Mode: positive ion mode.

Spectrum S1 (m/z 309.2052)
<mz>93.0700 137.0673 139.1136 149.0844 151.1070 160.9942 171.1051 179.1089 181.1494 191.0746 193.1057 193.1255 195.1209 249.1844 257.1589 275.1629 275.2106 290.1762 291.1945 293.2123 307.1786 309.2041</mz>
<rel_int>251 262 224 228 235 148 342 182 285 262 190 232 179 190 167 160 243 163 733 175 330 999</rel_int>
[M+H]+ of C18H28O4, probably C=CCC1OC2OC3(C)CCC4C(C)CCC(C1C)C24OO3. Some main peaks are unassigned, so the spectrum may be mixed. Elutes at 311 s.

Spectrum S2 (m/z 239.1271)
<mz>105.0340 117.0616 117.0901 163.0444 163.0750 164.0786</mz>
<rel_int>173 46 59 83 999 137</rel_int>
Ion C13H19O4+, likely [M+H]+ of C13H18O4; structure open. This scan alone may not settle the call. Estimated probability 0.93. Elutes at 312 s.
Structure candidates for C13H18O4 [M+H]+, most likely first: 1-(2-hydroxypropoxy)propan-2-yl benzoate, CC(O)COCC(C)OC(=O)c1ccccc1, p=0.17; 1-(1-hydroxypropan-2-yloxy)propan-2-yl benzoate, CC(CO)OCC(C)OC(=O)c1ccccc1, p=0.08; 2-(2-hydroxypropoxy)propyl benzoate, CC(O)COC(C)COC(=O)c1ccccc1, p=0.08; 3-(3-hydroxypropoxy)propyl benzoate, O=C(OCCCOCCCO)c1ccccc1, p=0.05; 2-(1-hydroxypropan-2-yloxy)propyl benzoate, CC(CO)OC(C)COC(=O)c1ccccc1, p=0.04; other, p=0.58
Annotated peaks: m/z 105.0340 C7H5O+; m/z 117.0901 C6H13O2+; m/z 163.0750 C10H11O2+ loss of C3H8O2

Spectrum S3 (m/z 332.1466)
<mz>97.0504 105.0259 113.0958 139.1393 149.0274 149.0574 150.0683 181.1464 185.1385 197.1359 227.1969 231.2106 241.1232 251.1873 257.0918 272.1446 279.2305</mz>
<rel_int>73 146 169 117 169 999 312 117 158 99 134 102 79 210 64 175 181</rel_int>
Tentative composition C18H22NO5+. This scan alone may not settle the call. Some main peaks are unassigned, so the spectrum may be mixed. Elutes at 312 s.

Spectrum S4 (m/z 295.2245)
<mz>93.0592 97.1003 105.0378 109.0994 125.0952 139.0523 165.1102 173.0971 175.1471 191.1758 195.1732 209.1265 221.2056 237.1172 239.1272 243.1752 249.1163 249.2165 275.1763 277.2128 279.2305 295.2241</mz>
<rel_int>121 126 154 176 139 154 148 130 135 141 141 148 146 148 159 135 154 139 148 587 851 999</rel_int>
Tentative composition C18H31O3+. Elutes at 313 s.

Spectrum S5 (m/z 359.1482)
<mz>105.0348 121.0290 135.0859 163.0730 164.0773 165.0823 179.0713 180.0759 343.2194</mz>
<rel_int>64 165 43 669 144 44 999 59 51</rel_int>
Ion C20H23O6+, likely [M+H]+ of C20H22O6; structure open. This scan alone may not settle the call. Estimated probability 0.76. Elutes at 314 s.
Annotated peaks: m/z 105.0348 C7H5O+; m/z 121.0290 C7H5O2+; m/z 179.0713 C10H11O3+

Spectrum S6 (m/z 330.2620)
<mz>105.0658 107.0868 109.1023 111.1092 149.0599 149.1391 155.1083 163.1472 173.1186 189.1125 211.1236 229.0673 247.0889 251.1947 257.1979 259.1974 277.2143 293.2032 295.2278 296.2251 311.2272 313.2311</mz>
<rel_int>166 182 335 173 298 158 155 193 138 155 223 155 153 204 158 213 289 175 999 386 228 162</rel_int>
Tentative composition C18H36NO4+. Estimated probability 0.81. Elutes at 315 s.
Annotated peaks: m/z 107.0868 C8H11+; m/z 109.1023 C8H13+; m/z 149.0599 C9H9O2+; m/z 155.1083 C9H15O2+; m/z 163.1472 C12H19+; m/z 173.1186 C9H17O3+; m/z 189.1125 C9H17O4+; m/z 277.2143 C18H29O2+ loss of 2 H2O + NH3; m/z 295.2278 C18H31O3+ loss of H2O + NH3; m/z 296.2251 C17H30NO3+ loss of CH6O

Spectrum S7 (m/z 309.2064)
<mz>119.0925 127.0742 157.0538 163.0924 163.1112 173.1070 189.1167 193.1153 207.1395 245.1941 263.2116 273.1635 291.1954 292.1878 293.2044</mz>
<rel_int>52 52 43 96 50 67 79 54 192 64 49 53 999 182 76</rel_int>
Tentative composition C18H29O4+. Estimated probability 0.78. Elutes at 316 s.
Annotated peaks: m/z 127.0742 C7H11O2+; m/z 163.1112 C11H15O+; m/z 207.1395 C13H19O2+; m/z 291.1954 C18H27O3+ loss of H2O

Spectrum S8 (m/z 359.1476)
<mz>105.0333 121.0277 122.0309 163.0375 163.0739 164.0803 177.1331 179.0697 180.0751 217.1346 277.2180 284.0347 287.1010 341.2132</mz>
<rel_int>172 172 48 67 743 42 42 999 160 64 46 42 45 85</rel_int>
Ion C20H23O6+, likely [M+H]+ of C20H22O6; structure open. Estimated probability 0.88. Elutes at 316 s.
Annotated peaks: m/z 105.0333 C7H5O+; m/z 121.0277 C7H5O2+; m/z 163.0375 C9H7O3+; m/z 163.0739 C10H11O2+; m/z 179.0697 C10H11O3+

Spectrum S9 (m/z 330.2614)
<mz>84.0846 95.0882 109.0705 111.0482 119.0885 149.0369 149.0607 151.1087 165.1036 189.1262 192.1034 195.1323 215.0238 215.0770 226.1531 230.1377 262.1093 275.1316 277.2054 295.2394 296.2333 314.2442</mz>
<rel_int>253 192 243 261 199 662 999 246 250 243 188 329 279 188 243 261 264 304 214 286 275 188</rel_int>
Tentative composition C18H36NO4+. Some main peaks are unassigned, so the spectrum may be mixed. Elutes at 317 s.

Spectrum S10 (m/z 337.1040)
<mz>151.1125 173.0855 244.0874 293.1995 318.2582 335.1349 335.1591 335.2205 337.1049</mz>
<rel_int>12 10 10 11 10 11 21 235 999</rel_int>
Tentative composition C18H18NaO5+. This ion alone may not settle the call. Elutes at 317 s.

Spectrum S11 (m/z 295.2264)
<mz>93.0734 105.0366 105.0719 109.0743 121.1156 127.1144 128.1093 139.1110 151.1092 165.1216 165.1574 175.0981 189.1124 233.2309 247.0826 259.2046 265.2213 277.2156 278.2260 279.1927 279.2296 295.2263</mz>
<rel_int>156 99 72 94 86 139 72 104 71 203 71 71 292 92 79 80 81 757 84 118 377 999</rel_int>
The ion is C18H31O3+. Elutes at 317 s.

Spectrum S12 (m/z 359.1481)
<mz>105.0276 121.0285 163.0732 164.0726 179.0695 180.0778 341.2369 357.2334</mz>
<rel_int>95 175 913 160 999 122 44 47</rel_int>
Ion C20H23O6+, likely [M+H]+ of C20H22O6; structure open. Estimated probability 0.80. Elutes at 317 s.
Annotated peaks: m/z 121.0285 C7H5O2+; m/z 179.0695 C10H11O3+

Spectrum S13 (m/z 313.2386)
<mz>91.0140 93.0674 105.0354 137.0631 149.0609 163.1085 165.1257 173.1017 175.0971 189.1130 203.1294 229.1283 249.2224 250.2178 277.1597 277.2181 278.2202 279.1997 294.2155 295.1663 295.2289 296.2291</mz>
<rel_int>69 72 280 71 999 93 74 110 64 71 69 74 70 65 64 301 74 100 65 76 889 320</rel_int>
The ion is C18H33O4+. This scan alone may not settle the call. Estimated probability 0.95. Elutes at 318 s.
Annotated peaks: m/z 149.0609 C9H9O2+; m/z 165.1257 C11H17O+; m/z 175.0971 C8H15O4+; m/z 189.1130 C9H17O4+; m/z 203.1294 C10H19O4+; m/z 249.2224 C17H29O+ loss of CH2O2 + H2O; m/z 277.2181 C18H29O2+ loss of 2 H2O; m/z 295.2289 C18H31O3+ loss of H2O

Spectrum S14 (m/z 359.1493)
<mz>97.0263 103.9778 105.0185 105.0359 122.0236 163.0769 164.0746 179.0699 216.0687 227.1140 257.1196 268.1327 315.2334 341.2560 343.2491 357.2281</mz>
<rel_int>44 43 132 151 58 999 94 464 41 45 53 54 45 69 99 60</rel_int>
Ion C20H23O6+, likely [M+H]+ of C20H22O6; structure open. This scan alone may not settle the call. Estimated probability 0.77. Elutes at 319 s.
Annotated peaks: m/z 105.0185 C3H5O4+; m/z 163.0769 C10H11O2+; m/z 179.0699 C10H11O3+; m/z 257.1196 C16H17O3+

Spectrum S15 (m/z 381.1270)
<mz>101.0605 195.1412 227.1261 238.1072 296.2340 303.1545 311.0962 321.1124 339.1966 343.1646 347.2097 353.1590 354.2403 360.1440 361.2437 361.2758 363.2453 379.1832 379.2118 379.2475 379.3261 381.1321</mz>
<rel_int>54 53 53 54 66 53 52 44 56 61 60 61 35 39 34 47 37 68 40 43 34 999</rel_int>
Tentative composition C20H22NaO6+. This ion alone may not settle the call. Elutes at 319 s.

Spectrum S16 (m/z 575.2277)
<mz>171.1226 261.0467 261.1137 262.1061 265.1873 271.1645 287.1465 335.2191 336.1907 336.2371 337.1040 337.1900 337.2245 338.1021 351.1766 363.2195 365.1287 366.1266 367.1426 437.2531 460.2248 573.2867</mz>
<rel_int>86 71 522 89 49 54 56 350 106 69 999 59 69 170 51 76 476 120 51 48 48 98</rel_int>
Tentative composition C31H36NaO9+. This scan alone may not settle the call. Estimated probability 0.65. Elutes at 319 s.
Annotated peaks: m/z 261.1137 C15H17O4+; m/z 271.1645 C16H24NaO2+; m/z 363.2195 C21H31O5+; m/z 367.1426 C18H23O8+

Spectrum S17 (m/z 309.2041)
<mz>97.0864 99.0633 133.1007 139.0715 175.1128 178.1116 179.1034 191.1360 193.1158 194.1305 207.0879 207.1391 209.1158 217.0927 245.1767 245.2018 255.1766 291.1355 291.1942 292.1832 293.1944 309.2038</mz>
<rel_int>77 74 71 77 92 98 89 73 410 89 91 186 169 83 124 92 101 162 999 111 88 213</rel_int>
Tentative composition C18H29O4+. This scan alone may not settle the call. Estimated probability 0.80. Elutes at 320 s.
Annotated peaks: m/z 133.1007 C10H13+; m/z 175.1128 C12H15O+; m/z 207.1391 C13H19O2+; m/z 209.1158 C12H17O3+; m/z 245.1767 C13H25O4+ loss of C5H4; m/z 255.1766 C18H23O+ loss of 3 H2O; m/z 291.1942 C18H27O3+ loss of H2O; m/z 309.2038 C18H29O4+ (precursor)

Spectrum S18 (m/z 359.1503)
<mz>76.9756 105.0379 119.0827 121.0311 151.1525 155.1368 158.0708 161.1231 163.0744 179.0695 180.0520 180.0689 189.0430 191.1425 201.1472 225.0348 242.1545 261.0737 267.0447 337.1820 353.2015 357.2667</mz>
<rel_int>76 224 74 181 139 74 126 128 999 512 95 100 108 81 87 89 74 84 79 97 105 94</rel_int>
Ion C20H23O6+, likely [M+H]+ of C20H22O6; structure open. This scan alone may not settle the call. Estimated probability 0.76. Elutes at 320 s.
Annotated peaks: m/z 163.0744 C10H11O2+; m/z 179.0695 C10H11O3+; m/z 191.1425 C13H19O+; m/z 261.0737 C14H13O5+ loss of C6H10O

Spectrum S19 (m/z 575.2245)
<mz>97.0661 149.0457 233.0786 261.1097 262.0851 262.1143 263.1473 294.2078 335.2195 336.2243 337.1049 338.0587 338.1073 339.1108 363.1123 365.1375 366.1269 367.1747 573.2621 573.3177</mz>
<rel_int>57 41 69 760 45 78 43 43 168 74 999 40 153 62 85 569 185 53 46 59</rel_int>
Tentative composition C31H36NaO9+. This scan alone may not settle the call. Estimated probability 0.74. Elutes at 320 s.
Annotated peaks: m/z 97.0661 C6H9O+; m/z 149.0457 C5H9O5+; m/z 263.1473 C12H23O6+

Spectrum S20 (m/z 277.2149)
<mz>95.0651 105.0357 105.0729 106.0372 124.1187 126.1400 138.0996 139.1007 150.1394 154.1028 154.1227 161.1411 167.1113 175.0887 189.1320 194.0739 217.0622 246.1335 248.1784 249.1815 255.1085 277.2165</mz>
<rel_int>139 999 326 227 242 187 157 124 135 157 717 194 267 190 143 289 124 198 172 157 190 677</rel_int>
Tentative composition C18H29O2+. This scan alone may not settle the call. Elutes at 321 s.

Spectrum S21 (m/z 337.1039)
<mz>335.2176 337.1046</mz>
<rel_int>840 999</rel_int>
Tentative composition C18H18NaO5+. This ion alone may not settle the call. Elutes at 321 s.

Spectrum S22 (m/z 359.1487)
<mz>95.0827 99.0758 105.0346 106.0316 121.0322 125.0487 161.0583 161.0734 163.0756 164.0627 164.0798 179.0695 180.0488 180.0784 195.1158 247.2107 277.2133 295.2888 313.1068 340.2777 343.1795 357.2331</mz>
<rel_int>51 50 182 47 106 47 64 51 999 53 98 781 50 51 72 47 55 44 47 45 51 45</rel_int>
Ion C20H23O6+, likely [M+H]+ of C20H22O6; structure open. Class: Benzene and substituted derivatives. Estimated probability 0.87. Elutes at 322 s.
Annotated peaks: m/z 105.0346 C7H5O+; m/z 161.0583 C10H9O2+; m/z 163.0756 C10H11O2+; m/z 179.0695 C10H11O3+; m/z 195.1158 C15H15+; m/z 313.1068 C18H17O5+ loss of C2H6O

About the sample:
Organism or sample type: Homo sapiens
Acquired on: maXis
Treatment: decomposition of donor body outdoors
Material: skin swab
Extract: 80% methanol
Clinical group: deceased
Method: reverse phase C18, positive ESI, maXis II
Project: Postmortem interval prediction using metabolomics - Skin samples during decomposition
